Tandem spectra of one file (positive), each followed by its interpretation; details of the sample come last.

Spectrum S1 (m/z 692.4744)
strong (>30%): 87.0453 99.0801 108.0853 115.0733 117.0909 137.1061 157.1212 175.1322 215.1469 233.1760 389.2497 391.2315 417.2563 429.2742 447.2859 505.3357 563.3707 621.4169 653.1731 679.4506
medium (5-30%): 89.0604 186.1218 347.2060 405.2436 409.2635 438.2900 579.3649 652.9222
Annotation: Fragments with one fitting formula: 89.0604 C4H9O2+, 87.0453 C4H7O2+. tR 11.1 min.

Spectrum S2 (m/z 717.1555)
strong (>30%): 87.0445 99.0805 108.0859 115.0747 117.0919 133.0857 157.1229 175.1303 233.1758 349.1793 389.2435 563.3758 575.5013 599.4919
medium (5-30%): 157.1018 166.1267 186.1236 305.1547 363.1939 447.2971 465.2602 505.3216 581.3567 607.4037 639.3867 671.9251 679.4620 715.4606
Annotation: Fragments with one fitting formula: 157.1018 C12H13+, 117.0919 C6H13O2+, 87.0445 C4H7O2+. tR 10.7 min.

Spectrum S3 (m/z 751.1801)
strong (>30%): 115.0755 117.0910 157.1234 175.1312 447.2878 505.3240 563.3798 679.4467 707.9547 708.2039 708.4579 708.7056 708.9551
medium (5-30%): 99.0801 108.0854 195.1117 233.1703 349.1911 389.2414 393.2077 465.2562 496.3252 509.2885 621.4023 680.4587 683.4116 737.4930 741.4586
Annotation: Fragments with one fitting formula: 157.1234 C9H17O2+. tR 10.9 min.

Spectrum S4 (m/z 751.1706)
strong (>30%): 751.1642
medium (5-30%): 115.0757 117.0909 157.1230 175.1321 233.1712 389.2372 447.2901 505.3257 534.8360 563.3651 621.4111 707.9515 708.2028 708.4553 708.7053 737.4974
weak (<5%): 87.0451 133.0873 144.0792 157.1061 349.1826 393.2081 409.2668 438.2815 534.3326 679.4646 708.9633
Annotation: Fragments with one fitting formula: 133.0873 C6H13O3+, 87.0451 C4H7O2+. tR 11.0 min.

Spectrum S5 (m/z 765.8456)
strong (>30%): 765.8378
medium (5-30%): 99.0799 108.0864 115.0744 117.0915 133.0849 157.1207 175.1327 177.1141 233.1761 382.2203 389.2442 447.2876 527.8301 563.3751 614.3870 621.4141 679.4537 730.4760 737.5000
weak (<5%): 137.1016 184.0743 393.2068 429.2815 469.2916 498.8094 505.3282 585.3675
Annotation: Unknown. tR 10.9 min.

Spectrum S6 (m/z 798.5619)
strong (>30%): 184.0740 [C5H15NO4P+]
medium (5-30%): 185.0777 780.5515 781.5594
Annotation: Probably PC 36:4;O, C44H80NO9P, as [M+H]+. A better scan would help confirm this. (p = 0.83). tR 9.3 min.

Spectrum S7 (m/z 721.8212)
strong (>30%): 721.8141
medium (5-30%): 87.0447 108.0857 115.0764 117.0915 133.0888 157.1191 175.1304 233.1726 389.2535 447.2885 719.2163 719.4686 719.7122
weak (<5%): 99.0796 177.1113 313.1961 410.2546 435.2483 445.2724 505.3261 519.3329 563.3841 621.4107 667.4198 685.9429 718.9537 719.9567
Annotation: Fragments with one fitting formula: 115.0764 C6H11O2+, 87.0447 C4H7O2+. tR 11.0 min.

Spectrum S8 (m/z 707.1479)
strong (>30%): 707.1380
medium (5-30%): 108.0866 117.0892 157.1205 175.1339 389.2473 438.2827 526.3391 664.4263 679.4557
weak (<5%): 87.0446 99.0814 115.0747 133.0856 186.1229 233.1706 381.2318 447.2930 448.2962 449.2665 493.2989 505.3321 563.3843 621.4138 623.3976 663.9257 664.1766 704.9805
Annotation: Fragments with one fitting formula: 99.0814 C6H11O+, 87.0446 C4H7O2+. tR 11.0 min.

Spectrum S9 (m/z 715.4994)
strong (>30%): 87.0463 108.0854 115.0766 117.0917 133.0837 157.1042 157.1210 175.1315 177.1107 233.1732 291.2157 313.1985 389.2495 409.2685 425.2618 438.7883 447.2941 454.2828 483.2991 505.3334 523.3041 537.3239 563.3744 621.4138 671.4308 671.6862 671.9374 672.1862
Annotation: Fragments with one fitting formula: 117.0917 C6H13O2+, 115.0766 C6H11O2+. tR 10.8 min.

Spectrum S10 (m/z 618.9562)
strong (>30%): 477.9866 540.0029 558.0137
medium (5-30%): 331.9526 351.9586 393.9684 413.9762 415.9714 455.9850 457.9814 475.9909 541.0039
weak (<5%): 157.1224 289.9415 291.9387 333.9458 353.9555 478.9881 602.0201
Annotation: Likely inorganic or metal-containing ion. (p = 0.80). tR 9.8 min.

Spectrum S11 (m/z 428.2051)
strong (>30%): 184.0744 [C5H15NO4P+]
medium (5-30%): 86.0977 [C5H12N+] 89.0602 [C4H9O2+] 104.1068 [C5H14NO+] 125.0012 [C2H6O4P+] 165.0892 245.1344 428.2032 [precursor]
Annotation: Probably LPC 9:1;O2, C17H34NO9P, as [M+H]+. (p = 0.86). tR 3.5 min.

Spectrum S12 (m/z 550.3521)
strong (>30%): 184.0748 [C5H15NO4P+]
medium (5-30%): 104.1085 185.0766 518.3240 [C26H49NO7P+] 519.3338
weak (<5%): 335.2519
Annotation: Probably PC 19:1, C27H52NO8P, as [M+H]+. (p = 0.74). tR 6.5 min.

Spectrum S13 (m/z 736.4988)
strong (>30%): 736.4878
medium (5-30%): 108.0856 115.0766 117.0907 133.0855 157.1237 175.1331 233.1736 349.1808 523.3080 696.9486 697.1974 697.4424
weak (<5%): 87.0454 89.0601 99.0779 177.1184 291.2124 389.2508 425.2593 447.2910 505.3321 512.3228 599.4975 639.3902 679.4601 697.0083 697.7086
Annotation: Fragments with one fitting formula: 157.1237 C9H17O2+, 115.0766 C6H11O2+, 89.0601 C4H9O2+. tR 11.0 min.

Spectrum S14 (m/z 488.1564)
strong (>30%): 146.0609 [C9H8NO+] 174.0562 [C10H8NO2+]
medium (5-30%): 147.0642 192.0675 [C10H10NO3+] 285.0782 [C16H13O5+]
weak (<5%): 127.0412 128.0506 146.0271 175.0593 177.0535
Annotation: Tentative composition C24H26NO10+. (p = 0.74). tR 4.0 min.

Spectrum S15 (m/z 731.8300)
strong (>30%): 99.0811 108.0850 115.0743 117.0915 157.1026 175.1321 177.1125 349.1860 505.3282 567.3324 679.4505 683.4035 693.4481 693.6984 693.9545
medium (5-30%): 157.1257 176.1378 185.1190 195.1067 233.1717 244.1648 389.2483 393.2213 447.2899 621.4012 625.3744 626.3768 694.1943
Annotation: Fragments with one fitting formula: 157.1026 C12H13+, 99.0811 C6H11O+. tR 10.7 min.

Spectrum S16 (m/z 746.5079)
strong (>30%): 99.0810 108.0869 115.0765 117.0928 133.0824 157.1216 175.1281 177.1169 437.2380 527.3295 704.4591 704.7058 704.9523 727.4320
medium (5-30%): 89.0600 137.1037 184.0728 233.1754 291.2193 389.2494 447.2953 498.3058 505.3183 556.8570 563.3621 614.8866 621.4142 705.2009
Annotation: Tentative composition C39H72NO12+. tR 10.7 min.

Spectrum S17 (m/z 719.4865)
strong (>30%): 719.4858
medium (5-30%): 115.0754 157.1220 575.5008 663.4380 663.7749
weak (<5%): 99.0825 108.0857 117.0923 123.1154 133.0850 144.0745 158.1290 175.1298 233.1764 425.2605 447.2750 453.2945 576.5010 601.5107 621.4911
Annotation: Fragments with one fitting formula: 158.1290 C7H16N3O+, 117.0923 C6H13O2+. tR 10.4 min.

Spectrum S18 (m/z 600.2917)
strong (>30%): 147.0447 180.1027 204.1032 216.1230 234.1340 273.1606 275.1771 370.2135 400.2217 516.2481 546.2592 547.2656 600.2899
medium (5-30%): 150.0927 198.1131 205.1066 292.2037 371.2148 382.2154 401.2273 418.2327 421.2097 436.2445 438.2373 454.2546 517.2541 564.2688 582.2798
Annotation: Precursor loses 3 H2O to 546.2592, C6H10O5 to 438.2373. Fragments with one fitting formula: 150.0927 C9H12NO+. tR 3.8 min.

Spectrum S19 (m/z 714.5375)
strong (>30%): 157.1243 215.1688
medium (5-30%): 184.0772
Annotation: Tentative composition C36H76NO12+. Another ion of the same compound would help confirm this. Some main peaks are unassigned, so the spectrum may be mixed. tR 7.8 min.

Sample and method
Source given for the study: food metagenome
Instrument: maXis
Food category: food_source_plant
Setting: solid material, frozen
Method: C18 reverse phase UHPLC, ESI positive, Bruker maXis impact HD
Extract: ethanol-water (19:1)
Material: Nutritional_drink_mix_or_meal_replacement_powder_NFS
Dataset: GFOP - Food - Beverage - Data set 1
